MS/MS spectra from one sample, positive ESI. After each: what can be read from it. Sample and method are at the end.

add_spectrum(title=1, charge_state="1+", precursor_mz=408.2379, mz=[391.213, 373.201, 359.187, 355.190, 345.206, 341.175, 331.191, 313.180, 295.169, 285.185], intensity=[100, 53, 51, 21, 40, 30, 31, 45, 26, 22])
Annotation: [M+NH4]+ of C22H30O6; a weak lead is COc1c(C(C)C)c(O)c(O)c2c1C(OC)C1OC(=O)C23CCCC(C)(C)C13 or something close to it. It comes off at 574 s.
Peaks:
  m/z 285.185 C19H25O2+
  m/z 295.169 C20H23O2+
  m/z 313.180 C20H25O3+
  m/z 331.191 C20H27O4+
  m/z 341.175 C21H25O4+
  m/z 345.206 C21H29O4+
  m/z 359.187 C21H27O5+
  m/z 373.201 C22H29O5+
  m/z 391.213 C22H31O6+

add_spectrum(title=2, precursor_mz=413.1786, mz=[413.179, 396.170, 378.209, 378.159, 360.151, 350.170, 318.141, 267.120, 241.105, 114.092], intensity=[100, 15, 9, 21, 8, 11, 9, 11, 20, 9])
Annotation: Ion formula C18H30NaO9+; adduct and structure open. Another ion of the same compound would help confirm this. It comes off at 389 s.

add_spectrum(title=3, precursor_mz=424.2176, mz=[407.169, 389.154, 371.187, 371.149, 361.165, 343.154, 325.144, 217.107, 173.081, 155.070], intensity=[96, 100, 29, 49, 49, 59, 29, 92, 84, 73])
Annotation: Low-mass fragments fit 155.070 C8H11O3+. It comes off at 347 s.

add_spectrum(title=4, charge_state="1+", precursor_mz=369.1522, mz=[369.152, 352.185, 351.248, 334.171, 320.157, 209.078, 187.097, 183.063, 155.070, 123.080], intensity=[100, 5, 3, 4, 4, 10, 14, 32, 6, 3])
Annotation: C16H26NaO8+; most likely C16H26O8 as [M+Na]+. No structure assigned. Another ion of the same compound would help confirm this. It comes off at 510 s.
Peaks:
  m/z 123.080 C8H11O+
  m/z 155.070 C8H11O3+
  m/z 183.063 C7H12NaO4+
  m/z 187.097 C9H15O4+
  m/z 209.078 C9H14NaO4+
  m/z 369.152 precursor

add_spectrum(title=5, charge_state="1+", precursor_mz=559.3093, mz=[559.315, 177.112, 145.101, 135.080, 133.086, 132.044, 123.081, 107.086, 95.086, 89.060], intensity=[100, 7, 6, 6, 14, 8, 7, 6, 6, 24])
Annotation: Low-mass fragments fit 145.101 C11H13+, 133.086 C6H13O3+, 123.081 C8H11O+, 107.086 C8H11+, 95.086 C7H11+, 89.060 C4H9O2+. Commonly read as 133.086 (polyethylene glycol unit), 89.060 (polyethylene glycol unit), though other structures fit. It comes off at 607 s.

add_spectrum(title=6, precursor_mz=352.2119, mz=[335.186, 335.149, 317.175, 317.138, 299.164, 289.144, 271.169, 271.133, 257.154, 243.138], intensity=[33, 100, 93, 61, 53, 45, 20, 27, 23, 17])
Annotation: C19H30NO5+; most likely C19H26O5 as [M+NH4]+. No structure assigned. It comes off at 376 s.
Peaks:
  m/z 243.138 C16H19O2+
  m/z 257.154 C17H21O2+
  m/z 271.133 C17H19O3+
  m/z 271.169 C18H23O2+
  m/z 289.144 C17H21O4+
  m/z 299.164 C19H23O3+
  m/z 317.175 C19H25O4+
  m/z 335.186 C19H27O5+

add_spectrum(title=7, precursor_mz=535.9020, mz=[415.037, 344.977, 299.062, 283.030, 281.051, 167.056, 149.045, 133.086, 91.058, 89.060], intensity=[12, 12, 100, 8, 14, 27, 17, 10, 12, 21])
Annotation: Low-mass fragments fit 149.045 C5H9O5+, 133.086 C6H13O3+, 89.060 C4H9O2+. Commonly read as 89.060 (polyethylene glycol unit), though other structures fit. It comes off at 698 s.

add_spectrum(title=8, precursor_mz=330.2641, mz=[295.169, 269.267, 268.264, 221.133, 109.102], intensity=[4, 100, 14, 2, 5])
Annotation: Ion formula C18H36NO4+; adduct and structure open. This scan alone may not settle the call. Some main peaks are unassigned, so the spectrum may be mixed. It comes off at 581 s.

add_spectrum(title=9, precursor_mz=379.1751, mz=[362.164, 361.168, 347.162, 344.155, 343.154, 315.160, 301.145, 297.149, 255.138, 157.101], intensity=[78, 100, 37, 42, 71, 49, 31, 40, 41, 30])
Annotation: Precursor loses CH2O2 + H2O to 315.160. Low-mass fragments fit 157.101 C12H13+. It comes off at 306 s.

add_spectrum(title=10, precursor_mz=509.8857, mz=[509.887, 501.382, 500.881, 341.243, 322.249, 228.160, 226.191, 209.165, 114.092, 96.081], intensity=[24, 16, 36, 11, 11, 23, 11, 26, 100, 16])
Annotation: Low-mass fragments fit 114.092 C6H12NO+, 96.081 C6H10N+. It comes off at 350 s.

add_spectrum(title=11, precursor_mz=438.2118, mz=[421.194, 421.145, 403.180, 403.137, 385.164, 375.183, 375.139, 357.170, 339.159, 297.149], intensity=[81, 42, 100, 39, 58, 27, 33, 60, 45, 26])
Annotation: C22H32NO8+; most likely C22H28O8 as [M+NH4]+. No structure assigned. It comes off at 336 s.
Peaks:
  m/z 297.149 C19H21O3+
  m/z 339.159 C21H23O4+
  m/z 357.170 C21H25O5+
  m/z 385.164 C22H25O6+

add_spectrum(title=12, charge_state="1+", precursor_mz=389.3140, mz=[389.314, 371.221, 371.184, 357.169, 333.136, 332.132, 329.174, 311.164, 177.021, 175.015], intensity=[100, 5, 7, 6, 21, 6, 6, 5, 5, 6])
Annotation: Ion formula C22H42N2NaO2+; adduct and structure open. Another ion of the same compound would help confirm this. It comes off at 572 s.

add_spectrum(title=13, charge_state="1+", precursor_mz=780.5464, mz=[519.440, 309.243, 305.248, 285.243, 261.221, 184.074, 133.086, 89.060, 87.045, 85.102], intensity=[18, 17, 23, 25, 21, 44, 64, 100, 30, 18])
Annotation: Low-mass fragments fit 133.086 C6H13O3+, 89.060 C4H9O2+, 87.045 C4H7O2+, 85.102 C6H13+. Commonly read as 133.086 (polyethylene glycol unit), 89.060 (polyethylene glycol unit), though other structures fit. It comes off at 643 s.

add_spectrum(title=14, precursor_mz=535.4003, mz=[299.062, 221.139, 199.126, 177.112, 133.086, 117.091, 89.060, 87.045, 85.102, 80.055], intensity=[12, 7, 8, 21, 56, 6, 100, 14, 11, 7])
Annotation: Reads as siloxane background ion. This scan alone may not settle the call. It comes off at 698 s.

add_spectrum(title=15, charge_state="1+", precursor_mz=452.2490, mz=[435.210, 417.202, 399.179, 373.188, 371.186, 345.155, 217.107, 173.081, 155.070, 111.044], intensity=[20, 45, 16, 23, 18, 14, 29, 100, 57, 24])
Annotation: Ion formula probably C20H38NO10+. It comes off at 405 s.
Peaks:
  m/z 111.044 C6H7O2+
  m/z 155.070 C8H11O3+
  m/z 173.081 C8H13O4+
  m/z 373.188 C18H29O8+
Possible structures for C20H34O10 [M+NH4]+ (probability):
  CC1OC(OC2CCCCC2OCCCCCC(C(=O)O)C(=O)O)C(O)C(O)C1O: 18%
  bis[2-[2-(oxiran-2-ylmethoxy)ethoxy]ethyl] hexanedioate, O=C(CCCCC(=O)OCCOCCOCC1CO1)OCCOCCOCC1CO1: 7%
  none of these: 75%

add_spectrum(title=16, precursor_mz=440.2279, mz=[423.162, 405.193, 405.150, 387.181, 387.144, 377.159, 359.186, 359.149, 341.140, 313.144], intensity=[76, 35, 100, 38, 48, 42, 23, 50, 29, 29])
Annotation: C22H34NO8+; most likely C22H30O8 as [M+NH4]+. No structure assigned. It comes off at 310 s.

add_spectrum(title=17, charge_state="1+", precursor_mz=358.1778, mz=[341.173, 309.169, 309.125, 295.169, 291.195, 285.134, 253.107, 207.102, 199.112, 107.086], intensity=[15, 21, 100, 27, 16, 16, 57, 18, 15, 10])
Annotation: Ranked ion formulas (unconfirmed): C17H29NO5P+, score 0.50. Under C17H29NO5P+: fragment formulas: 309.125 C16H22O4P+, 199.112 C14H15O+, 107.086 C8H11+. It comes off at 593 s.

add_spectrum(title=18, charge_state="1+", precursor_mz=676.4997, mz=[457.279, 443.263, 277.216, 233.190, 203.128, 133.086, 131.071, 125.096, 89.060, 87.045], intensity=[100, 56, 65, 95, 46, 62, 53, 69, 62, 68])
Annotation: C36H70NO10+; most likely C36H66O10 as [M+NH4]+. No structure assigned. It comes off at 655 s.
Peaks:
  m/z 87.045 C4H7O2+
  m/z 125.096 C8H13O+
  m/z 131.071 C6H11O3+
  m/z 203.128 C10H19O4+
  m/z 233.190 C16H25O+
  m/z 277.216 C18H29O2+
Possible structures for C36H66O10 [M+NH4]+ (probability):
  CCCCCCCCc1ccc(OCCOCCOCCOCCOCCOCCOCCOCCOCCOCCCC)cc1: 6%
  CCCCOCCOCCOCCOCCOCCOCCOCCOCCOCCOc1ccc(C(C)(C)CC(C)(C)C)cc1 (in silico): 6%
  CCCCCCCCCCCCc1ccc(OCCOCCOCCOCCOCCOCCOCCOCCOCCO)cc1: 4%
  none of these: 84%

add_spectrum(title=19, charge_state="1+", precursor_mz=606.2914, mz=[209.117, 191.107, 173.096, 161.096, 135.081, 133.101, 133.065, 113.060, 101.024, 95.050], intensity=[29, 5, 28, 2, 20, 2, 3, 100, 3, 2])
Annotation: C31H44NO11+; most likely C31H40O11 as [M+NH4]+. No structure assigned. It comes off at 556 s.
Peaks:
  m/z 113.060 C6H9O2+
  m/z 135.081 C9H11O+
  m/z 173.096 C12H13O+
  m/z 191.107 C12H15O2+
  m/z 209.117 C12H17O3+

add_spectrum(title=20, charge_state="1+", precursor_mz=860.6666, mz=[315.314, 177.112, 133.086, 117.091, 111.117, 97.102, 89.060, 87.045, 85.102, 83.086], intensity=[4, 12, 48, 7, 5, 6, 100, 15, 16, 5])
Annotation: [M+NH4]+ of C44H90O14; a weak lead is CCCCCCCCCCCCCCCCCCOCCOCCOCCOCCOCCOCCOCCOCCOCCOCCOCCOCCOCCO or something close to it. It comes off at 741 s.
Peaks:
  m/z 83.086 C6H11+
  m/z 85.102 C6H13+
  m/z 87.045 C4H7O2+
  m/z 89.060 C4H9O2+
  m/z 97.102 C7H13+
  m/z 111.117 C8H15+
  m/z 117.091 C6H13O2+
  m/z 133.086 C6H13O3+
  m/z 177.112 C8H17O4+
Possible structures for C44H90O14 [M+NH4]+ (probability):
  CCCCCCCCCCCCCCCCCCOCCOCCOCCOCCOCCOCCOCCOCCOCCOCCOCCOCCOCCO: 60%
  none of these: 40%

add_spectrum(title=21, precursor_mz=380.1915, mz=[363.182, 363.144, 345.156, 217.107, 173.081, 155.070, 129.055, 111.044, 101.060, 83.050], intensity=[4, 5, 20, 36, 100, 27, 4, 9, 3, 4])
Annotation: [M+NH4]+ of C16H26O9, probably O=C(O)CCCCC(=O)OCCOCCOC(=O)CCCCC(=O)O. It comes off at 338 s.
Peaks:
  m/z 111.044 C6H7O2+
  m/z 129.055 C6H9O3+ (*C(=O)CCCCC(=O)O)
  m/z 155.070 C8H11O3+
  m/z 173.081 C8H13O4+ (*CCOC(=O)CCCCC(=O)O)
  m/z 217.107 C10H17O5+ (*CCOCCOC(=O)CCCCC(=O)O)
  m/z 345.156 C16H25O8+
Possible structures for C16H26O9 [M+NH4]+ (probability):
  O=C(O)CCCCC(=O)OCCOCCOC(=O)CCCCC(=O)O: 79%
  none of these: 21%

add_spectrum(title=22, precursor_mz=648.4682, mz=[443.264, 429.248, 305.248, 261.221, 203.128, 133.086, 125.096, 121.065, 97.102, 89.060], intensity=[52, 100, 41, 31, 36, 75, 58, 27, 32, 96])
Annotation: C34H66NO10+; most likely C34H62O10 as [M+NH4]+. No structure assigned. It comes off at 645 s.
Peaks:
  m/z 97.102 C7H13+
  m/z 121.065 C8H9O+
  m/z 125.096 C8H13O+
  m/z 203.128 C10H19O4+
  m/z 261.221 C18H29O+
  m/z 305.248 C20H33O2+

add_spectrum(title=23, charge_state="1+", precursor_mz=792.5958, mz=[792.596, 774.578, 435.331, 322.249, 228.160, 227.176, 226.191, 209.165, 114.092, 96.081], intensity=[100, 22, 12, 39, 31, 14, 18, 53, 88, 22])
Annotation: Low-mass fragments fit 114.092 C6H12NO+, 96.081 C6H10N+. It comes off at 330 s.

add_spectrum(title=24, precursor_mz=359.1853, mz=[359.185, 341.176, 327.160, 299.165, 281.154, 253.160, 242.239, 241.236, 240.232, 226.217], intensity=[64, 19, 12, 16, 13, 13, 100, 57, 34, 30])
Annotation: Ion formula probably C21H27O5+. Some main peaks are unassigned, so the spectrum may be mixed. It comes off at 543 s.

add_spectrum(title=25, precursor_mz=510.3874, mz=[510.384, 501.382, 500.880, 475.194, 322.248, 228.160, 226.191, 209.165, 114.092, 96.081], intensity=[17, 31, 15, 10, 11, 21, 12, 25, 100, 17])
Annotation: Low-mass fragments fit 114.092 C6H12NO+, 96.081 C6H10N+. It comes off at 351 s.

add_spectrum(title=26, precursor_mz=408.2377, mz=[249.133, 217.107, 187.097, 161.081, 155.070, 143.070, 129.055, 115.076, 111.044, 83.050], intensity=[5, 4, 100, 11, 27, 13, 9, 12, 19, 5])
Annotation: C22H34NO6+; most likely C22H30O6 as [M+NH4]+. No structure assigned. It comes off at 509 s.
Peaks:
  m/z 83.050 C5H7O+
  m/z 111.044 C6H7O2+
  m/z 115.076 C6H11O2+
  m/z 129.055 C6H9O3+
  m/z 143.070 C7H11O3+
  m/z 155.070 C8H11O3+
  m/z 161.081 C7H13O4+
  m/z 187.097 C9H15O4+
  m/z 249.133 C11H21O6+

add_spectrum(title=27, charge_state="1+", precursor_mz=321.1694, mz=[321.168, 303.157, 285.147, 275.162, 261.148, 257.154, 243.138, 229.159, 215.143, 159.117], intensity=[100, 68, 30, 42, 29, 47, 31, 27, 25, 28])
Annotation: Precursor loses CH2O2 + H2O to 257.154, C6H10O5 to 159.117. Low-mass fragments fit 159.117 C12H15+. It comes off at 449 s.

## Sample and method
Source given for the study: environmental samples
Instrument: Q Exactive
Material: seawater dissolved organic matter
Extract: solid-phase extraction, PPL cartridge
Setting: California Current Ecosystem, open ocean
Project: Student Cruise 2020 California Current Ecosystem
Tags: DOM, Ocean, CCE
Accession: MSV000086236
